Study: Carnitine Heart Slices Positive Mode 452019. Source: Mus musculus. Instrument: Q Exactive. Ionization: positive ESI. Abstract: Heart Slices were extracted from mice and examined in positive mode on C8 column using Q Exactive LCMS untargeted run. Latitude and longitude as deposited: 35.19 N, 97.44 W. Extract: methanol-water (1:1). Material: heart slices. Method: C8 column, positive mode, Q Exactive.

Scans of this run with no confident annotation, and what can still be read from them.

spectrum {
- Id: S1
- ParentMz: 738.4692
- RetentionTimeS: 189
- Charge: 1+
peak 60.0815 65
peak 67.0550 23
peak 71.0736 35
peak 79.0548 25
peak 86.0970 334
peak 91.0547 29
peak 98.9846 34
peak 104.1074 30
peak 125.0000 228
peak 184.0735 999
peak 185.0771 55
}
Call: Best ion formula, uncertain: C40H69NO9P+. This ion alone may not settle the call.
Annotated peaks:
184.0735 C5H15NO4P+
125.0000 C2H6O4P+
86.0970 C5H12N+
60.0815 C3H10N+

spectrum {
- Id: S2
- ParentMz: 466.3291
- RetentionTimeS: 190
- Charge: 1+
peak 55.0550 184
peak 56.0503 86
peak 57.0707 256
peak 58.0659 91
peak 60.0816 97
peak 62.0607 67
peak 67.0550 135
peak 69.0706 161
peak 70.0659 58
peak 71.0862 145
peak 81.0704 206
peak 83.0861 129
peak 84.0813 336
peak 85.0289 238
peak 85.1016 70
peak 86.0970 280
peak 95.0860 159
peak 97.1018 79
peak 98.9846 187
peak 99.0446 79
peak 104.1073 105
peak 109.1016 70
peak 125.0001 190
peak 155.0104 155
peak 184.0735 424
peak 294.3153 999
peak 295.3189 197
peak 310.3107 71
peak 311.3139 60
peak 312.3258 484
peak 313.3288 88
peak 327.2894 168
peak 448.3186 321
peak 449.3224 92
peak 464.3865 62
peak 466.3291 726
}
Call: C23H49NO6P+; most likely C23H48NO6P as [M+H]+. No structure assigned.
Candidates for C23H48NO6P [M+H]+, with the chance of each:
CCCCCCCCC=CCCCCCCCCNCCOP(=O)(O)OCC(O)CO (in silico) 0.09
CCCCCCCCC=CCCCCCCCCC(CN)OP(=O)(O)OCC(O)CO 0.07
not listed 0.84
Annotated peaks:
466.3291 C23H49NO6P+ (precursor)
448.3186 C23H47NO5P+ (H2O lost)
327.2894 C20H39O3+ (C3H10NO3P lost)
312.3258 C20H42NO+ (C3H7O5P lost)
310.3107 C20H40NO+ (C3H9O5P lost)
294.3153 C20H40N+ (C3H9O6P lost)
184.0735 C5H15NO4P+
155.0104 C3H8O5P+
125.0001 C2H6O4P+
109.1016 C8H13+
104.1073 C5H14NO+
99.0446 C5H7O2+
98.9846 H4O4P+
97.1018 C7H13+
95.0860 C7H11+
86.0970 C5H12N+
85.1016 C6H13+
85.0289 C4H5O2+
84.0813 C5H10N+
83.0861 C6H11+
81.0704 C6H9+
71.0862 C5H11+
70.0659 C4H8N+
69.0706 C5H9+
67.0550 C5H7+
62.0607 C2H8NO+
60.0816 C3H10N+
58.0659 C3H8N+
57.0707 C4H9+
56.0503 C3H6N+
55.0550 C4H7+

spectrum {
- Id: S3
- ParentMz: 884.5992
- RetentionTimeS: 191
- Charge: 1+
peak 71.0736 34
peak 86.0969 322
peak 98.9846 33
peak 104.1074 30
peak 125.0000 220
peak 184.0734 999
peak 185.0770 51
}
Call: Tentatively CCCCCC=CCC=CCCCCCCCCCC(=O)OC(COC(=O)CCCCCCC1C(O)CC(=O)C1C=CC(O)CCCCC)COP(=O)([O-])OCC[N+](C)(C)C or a related isomer (C48H86NO11P, [M+H]+).
Annotated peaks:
184.0734 C5H15NO4P+
125.0000 C2H6O4P+
86.0969 C5H12N+

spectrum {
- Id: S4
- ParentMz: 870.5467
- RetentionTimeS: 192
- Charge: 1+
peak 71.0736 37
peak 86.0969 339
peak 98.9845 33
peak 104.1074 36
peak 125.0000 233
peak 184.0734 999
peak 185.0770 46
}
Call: Best ion formula, uncertain: C46H81NO12P+. Likely class: Glycerophospholipids.
Candidates, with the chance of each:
CCCCCC(O)C=CC1C(=O)CC(O)C1CCCCCCC(=O)OC(COC(=O)CCCCCCCCc1oc(CCC)c(C)c1C)COP(=O)(O)OCC[N+](C)(C)C as [M+H]+ 0.15
CCCCCC(O)C=CC1C(=O)CC(O)C1CCCCCCC(=O)OCC(COP(=O)(O)OCC[N+](C)(C)C)OC(=O)CCCCCCCCc1oc(CCC)c(C)c1C as [M+H]+ 0.08
CCC=CCC(C=CC1C2CC(OO2)C1CC=CCCCC(=O)OC(COC(=O)CCCCCCCC=CCCCCCCCC)COP(=O)([O-])OCC[N+](C)(C)C)OO as [M+H]+ 0.03
not listed 0.74
Annotated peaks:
184.0734 C5H15NO4P+
125.0000 C2H6O4P+
86.0969 C5H12N+

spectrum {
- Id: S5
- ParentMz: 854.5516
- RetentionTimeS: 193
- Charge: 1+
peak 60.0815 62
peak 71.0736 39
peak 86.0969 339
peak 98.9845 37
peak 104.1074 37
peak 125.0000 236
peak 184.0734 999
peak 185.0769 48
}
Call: Tentatively the lipid PC 38:6;O3 (C46H80NO11P, [M+H]+).
Annotated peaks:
184.0734 C5H15NO4P+
125.0000 C2H6O4P+
86.0969 C5H12N+
60.0815 C3H10N+

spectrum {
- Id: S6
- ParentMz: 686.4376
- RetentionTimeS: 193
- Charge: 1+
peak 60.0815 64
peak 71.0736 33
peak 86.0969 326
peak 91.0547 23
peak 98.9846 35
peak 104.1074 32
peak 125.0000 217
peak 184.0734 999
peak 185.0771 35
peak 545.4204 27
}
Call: Best ion formula, uncertain: C36H65NO9P+.
Annotated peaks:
184.0734 C5H15NO4P+
125.0000 C2H6O4P+
86.0969 C5H12N+
60.0815 C3H10N+

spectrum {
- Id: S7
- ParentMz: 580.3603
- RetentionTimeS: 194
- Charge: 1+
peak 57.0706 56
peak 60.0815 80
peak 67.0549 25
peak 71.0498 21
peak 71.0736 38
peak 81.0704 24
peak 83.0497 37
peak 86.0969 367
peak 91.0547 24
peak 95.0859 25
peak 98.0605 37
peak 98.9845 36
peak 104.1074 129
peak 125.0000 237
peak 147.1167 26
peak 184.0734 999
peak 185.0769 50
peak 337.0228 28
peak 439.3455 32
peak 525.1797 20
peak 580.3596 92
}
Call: C28H55NO9P+; most likely C28H54NO9P as [M+H]+. No structure assigned.
Annotated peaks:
580.3596 C28H55NO9P+ (precursor)
184.0734 C5H15NO4P+
125.0000 C2H6O4P+
104.1074 C5H14NO+
86.0969 C5H12N+
60.0815 C3H10N+
57.0706 C4H9+

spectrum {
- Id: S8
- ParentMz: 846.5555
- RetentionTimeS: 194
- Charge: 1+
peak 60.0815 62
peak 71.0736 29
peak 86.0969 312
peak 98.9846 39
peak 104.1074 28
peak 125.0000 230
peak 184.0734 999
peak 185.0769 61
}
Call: By mass alone: 86.0969 C5H12N+, 60.0815 C3H10N+.

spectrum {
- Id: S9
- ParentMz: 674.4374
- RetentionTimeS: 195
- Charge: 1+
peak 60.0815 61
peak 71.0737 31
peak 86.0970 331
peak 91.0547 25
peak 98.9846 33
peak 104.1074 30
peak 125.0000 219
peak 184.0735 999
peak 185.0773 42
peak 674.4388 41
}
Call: Best ion formula, uncertain: C35H65NO9P+.
Annotated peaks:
674.4388 C35H65NO9P+ (precursor)
184.0735 C5H15NO4P+
125.0000 C2H6O4P+
86.0970 C5H12N+
60.0815 C3H10N+

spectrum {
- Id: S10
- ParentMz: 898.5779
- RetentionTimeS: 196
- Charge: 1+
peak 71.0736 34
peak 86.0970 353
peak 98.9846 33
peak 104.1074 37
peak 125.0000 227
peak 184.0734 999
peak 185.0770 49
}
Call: Best ion formula, uncertain: C48H85NO12P+. Likely class: Glycerophospholipids. This ion alone may not settle the call.
Annotated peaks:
184.0734 C5H15NO4P+
125.0000 C2H6O4P+
86.0970 C5H12N+

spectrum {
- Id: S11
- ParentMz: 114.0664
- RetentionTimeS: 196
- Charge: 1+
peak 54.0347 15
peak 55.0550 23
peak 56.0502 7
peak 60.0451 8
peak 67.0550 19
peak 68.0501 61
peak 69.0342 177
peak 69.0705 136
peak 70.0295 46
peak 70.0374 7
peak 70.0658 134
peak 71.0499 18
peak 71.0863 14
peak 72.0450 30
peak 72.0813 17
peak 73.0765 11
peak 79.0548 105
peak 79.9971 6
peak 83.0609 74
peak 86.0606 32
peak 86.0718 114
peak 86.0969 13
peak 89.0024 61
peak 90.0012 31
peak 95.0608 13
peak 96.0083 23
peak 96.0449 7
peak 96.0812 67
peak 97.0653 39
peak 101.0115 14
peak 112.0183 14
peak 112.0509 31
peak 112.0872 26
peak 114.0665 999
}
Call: C4H8N3O+; most likely C4H7N3O as [M+H]+. No structure assigned.

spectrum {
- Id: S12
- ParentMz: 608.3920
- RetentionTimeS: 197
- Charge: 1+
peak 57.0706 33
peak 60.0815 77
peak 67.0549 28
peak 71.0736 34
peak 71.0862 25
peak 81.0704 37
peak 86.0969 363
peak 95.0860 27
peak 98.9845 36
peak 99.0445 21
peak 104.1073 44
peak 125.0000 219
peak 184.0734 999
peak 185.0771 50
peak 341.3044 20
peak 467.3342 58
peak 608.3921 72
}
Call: Tentatively the lipid PC 22:1;O (C30H58NO9P, [M+H]+).
Annotated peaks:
608.3921 C30H59NO9P+ (precursor)
184.0734 C5H15NO4P+
125.0000 C2H6O4P+
104.1073 C5H14NO+
86.0969 C5H12N+
60.0815 C3H10N+

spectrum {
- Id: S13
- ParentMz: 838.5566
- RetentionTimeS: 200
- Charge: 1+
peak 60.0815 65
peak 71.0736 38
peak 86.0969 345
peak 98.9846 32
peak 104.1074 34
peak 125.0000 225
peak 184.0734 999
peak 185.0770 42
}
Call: Best ion formula, uncertain: C44H82NNaO10P+. Likely class: Glycerophospholipids. This ion alone may not settle the call.
Annotated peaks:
86.0969 C5H12N+
60.0815 C3H10N+

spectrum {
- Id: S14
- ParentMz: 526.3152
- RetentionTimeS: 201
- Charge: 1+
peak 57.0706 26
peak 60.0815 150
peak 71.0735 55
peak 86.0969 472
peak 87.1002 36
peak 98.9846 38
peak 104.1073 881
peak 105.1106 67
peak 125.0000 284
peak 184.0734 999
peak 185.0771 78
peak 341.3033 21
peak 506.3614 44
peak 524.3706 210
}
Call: Probably LPS 18:0, C24H48NO9P, as [M+H]+.
Annotated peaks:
184.0734 C5H15NO4P+
125.0000 C2H6O4P+
104.1073 C5H14NO+
86.0969 C5H12N+
60.0815 C3H10N+

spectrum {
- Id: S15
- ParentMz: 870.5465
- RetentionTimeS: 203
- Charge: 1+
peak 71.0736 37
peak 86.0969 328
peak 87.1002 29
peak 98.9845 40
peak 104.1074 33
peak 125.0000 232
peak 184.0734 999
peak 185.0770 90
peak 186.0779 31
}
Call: Best ion formula, uncertain: C46H81NO12P+. Likely class: Glycerophospholipids.
Candidates, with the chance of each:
CCCCCC(O)C=CC1C(=O)CC(O)C1CCCCCCC(=O)OC(COC(=O)CCCCCCCCc1oc(CCC)c(C)c1C)COP(=O)(O)OCC[N+](C)(C)C as [M+H]+ 0.15
CCCCCC(O)C=CC1C(=O)CC(O)C1CCCCCCC(=O)OCC(COP(=O)(O)OCC[N+](C)(C)C)OC(=O)CCCCCCCCc1oc(CCC)c(C)c1C as [M+H]+ 0.08
CCC=CCC(C=CC1C2CC(OO2)C1CC=CCCCC(=O)OC(COC(=O)CCCCCCCC=CCCCCCCCC)COP(=O)([O-])OCC[N+](C)(C)C)OO as [M+H]+ 0.03
not listed 0.74
Annotated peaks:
184.0734 C5H15NO4P+
125.0000 C2H6O4P+
98.9845 H4O4P+
86.0969 C5H12N+

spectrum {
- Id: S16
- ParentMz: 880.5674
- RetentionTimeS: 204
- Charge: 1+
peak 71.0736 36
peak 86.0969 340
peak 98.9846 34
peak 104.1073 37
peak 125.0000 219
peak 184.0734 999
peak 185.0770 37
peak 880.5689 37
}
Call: Best ion formula, uncertain: C46H84NNaO11P+. Likely class: Glycerophospholipids. This ion alone may not settle the call.
Annotated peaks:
880.5689 C46H84NNaO11P+ (precursor)
86.0969 C5H12N+
